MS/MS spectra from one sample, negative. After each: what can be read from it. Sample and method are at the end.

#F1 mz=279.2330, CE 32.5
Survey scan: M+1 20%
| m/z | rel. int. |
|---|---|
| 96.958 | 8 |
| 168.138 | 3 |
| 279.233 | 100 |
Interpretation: Ion formula probably C18H31O2-. A better scan would help confirm this. RT = 232 s

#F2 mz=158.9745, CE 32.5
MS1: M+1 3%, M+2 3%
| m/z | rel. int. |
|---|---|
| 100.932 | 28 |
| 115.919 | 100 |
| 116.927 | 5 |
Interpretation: Reads as inorganic or metal-containing ion. RT = 237 s

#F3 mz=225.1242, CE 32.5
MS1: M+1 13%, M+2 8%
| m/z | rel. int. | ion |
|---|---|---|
| 87.007 | 9 |  |
| 122.906 | 5 |  |
| 181.159 | 5 |  |
| 182.118 | 40 | C10H16NO2- (loss of HNCO) |
| 225.124 | 100 | C11H17N2O3- precursor |
Interpretation: Ion C11H17N2O3-, likely [M-H]- of C11H18N2O3; structure open. A better scan would help confirm this. RT = 238 s.
Chance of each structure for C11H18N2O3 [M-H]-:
  0.24 pentobarbital, CCCC(C)C1(CC)C(=O)NC(=O)NC1=O
  0.18 Amobarbital, CCC1(CCC(C)C)C(=O)N=C(O)NC1=O
  0.05 5-ethyl-5-pentan-3-yl-1,3-diazinane-2,4,6-trione, CCC(CC)C1(CC)C(=O)NC(=O)NC1=O
  0.05 5-ethyl-5-pentyl-1,3-diazinane-2,4,6-trione, CCCCCC1(CC)C(=O)NC(=O)NC1=O
  0.03 5-butyl-5-propyl-1,3-diazinane-2,4,6-trione, CCCCC1(CCC)C(=O)NC(=O)NC1=O
  0.45 not listed

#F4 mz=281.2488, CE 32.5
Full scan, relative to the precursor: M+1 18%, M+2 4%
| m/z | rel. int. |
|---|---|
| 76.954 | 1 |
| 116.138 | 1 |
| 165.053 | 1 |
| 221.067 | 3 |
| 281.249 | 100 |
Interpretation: Ion formula probably C18H33O2-. RT = 240 s

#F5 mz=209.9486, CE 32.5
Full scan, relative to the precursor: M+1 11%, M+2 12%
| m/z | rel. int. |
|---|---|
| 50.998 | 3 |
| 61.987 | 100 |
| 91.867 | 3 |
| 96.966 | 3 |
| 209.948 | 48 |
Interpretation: Reads as inorganic or metal-containing ion. RT = 240 s

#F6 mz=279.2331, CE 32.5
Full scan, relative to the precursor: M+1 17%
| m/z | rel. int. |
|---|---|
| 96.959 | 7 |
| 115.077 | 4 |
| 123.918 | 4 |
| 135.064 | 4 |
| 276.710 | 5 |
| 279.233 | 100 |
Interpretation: Ion formula probably C18H31O2-. RT = 242 s

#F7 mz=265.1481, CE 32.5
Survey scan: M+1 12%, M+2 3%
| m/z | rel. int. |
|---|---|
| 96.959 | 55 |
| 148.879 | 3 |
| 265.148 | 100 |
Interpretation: Ion formula probably C12H25O4S-. A better scan would help confirm this. RT = 246 s

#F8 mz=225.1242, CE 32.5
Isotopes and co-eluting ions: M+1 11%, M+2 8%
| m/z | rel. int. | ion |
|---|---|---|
| 51.958 | 3 |  |
| 72.942 | 5 |  |
| 87.007 | 4 |  |
| 89.087 | 4 |  |
| 182.118 | 36 | C10H16NO2- (loss of HNCO) |
| 223.049 | 4 |  |
| 225.124 | 100 | C11H17N2O3- precursor |
Interpretation: Ion C11H17N2O3-, likely [M-H]- of C11H18N2O3; structure open. A better scan would help confirm this. RT = 247 s.
Chance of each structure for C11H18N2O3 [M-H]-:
  0.23 pentobarbital, CCCC(C)C1(CC)C(=O)NC(=O)NC1=O
  0.77 not listed

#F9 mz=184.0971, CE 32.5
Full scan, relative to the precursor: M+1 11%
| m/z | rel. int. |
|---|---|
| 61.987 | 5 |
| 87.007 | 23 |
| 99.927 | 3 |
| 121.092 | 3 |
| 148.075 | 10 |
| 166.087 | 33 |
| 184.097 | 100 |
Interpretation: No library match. No formula scored well. Mass differences fit H2O to 166.087, 2 H2O to 148.075. RT = 247 s

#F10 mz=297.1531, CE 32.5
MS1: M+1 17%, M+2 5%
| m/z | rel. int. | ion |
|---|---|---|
| 117.034 | 1 | C8H5O- (loss of C8H20O2S) |
| 183.011 | 9 | C8H7O3S- (loss of C8H18) |
| 184.018 | 1 |  |
| 297.153 | 100 | C16H25O3S- precursor |
Interpretation: Ion formula probably C16H25O3S-. RT = 248 s.
Chance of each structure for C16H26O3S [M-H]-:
  0.22 4-decan-3-ylbenzenesulfonic acid, CCCCCCCC(CC)c1ccc(S(=O)(=O)O)cc1
  0.78 not listed

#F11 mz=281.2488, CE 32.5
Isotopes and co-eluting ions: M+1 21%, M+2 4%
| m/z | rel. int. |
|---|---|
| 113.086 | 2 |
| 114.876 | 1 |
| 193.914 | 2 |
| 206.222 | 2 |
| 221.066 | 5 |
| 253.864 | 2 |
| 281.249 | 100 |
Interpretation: Ion formula probably C18H33O2-. RT = 248 s

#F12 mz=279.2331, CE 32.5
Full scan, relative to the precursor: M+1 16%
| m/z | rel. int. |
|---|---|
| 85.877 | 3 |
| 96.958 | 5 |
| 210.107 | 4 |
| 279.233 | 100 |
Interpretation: Ion formula probably C18H31O2-. RT = 250 s

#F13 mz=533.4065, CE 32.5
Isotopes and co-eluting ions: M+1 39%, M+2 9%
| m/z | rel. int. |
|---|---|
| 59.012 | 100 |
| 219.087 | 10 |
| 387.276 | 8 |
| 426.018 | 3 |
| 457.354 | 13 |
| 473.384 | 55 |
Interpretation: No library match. Candidate ion formulas, none certain: C30H53N4O4- (score 0.09, explains 66%). Mass differences fit C2H4O2 to 473.384. RT = 252 s

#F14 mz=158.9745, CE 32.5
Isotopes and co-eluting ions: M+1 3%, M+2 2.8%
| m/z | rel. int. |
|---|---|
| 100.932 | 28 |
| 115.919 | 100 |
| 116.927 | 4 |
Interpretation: Reads as inorganic or metal-containing ion. RT = 254 s

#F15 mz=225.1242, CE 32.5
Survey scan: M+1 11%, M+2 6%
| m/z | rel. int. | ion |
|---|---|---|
| 75.088 | 4 |  |
| 77.011 | 5 |  |
| 95.051 | 6 | C6H7O- (loss of C5H10N2O2) |
| 122.906 | 7 |  |
| 182.118 | 38 | C10H16NO2- (loss of HNCO) |
| 225.124 | 100 | C11H17N2O3- precursor |
Interpretation: Ion formula probably C11H17N2O3-. RT = 255 s.
Chance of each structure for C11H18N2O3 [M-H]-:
  0.32 pentobarbital, CCCC(C)C1(CC)C(=O)NC(=O)NC1=O
  0.68 not listed

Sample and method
Species: Homo sapiens
Mass spectrometer: Thermo Q Exactive Orbitrap
Run details: clinical group: maple syrup urine disease; extract: methanol; material: whole blood; method: reversed-phase C18, negative mode; chromatography: Reversed phase; Phenomenex Kinetex C18 (30 x 2.1mm,1.7um); disease state: MSUD
Study: Untargeted lipidomics characterization of blood samples from patients with maple syrup urine disease (MSUD) in comparison to healthy controls
